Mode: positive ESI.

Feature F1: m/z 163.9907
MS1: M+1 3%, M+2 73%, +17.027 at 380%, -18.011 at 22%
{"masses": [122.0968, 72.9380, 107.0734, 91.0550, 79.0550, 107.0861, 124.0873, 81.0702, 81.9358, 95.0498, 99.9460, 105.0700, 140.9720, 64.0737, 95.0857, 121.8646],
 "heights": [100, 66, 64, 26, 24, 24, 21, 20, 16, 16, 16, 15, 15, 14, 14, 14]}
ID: No annotation. Eluted at 10.3 min. Collision energy 60.

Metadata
Organism: Rattus norvegicus
MS platform: Thermo Q Exactive Orbitrap
Run details: treatment: normal saline (control); health: healthy control; material: feces; chromatography: Reversed phase; ACQUITY UPLC HSS T3 (100 x 2.1mm, 1.8um); duration: 2 weeks
Data set: Bashaga Mongolian medicine anti-liver based on ' intestinal flora-tryptophan metabolism-liver axis ' Study on the mechanism of fiber action
Repository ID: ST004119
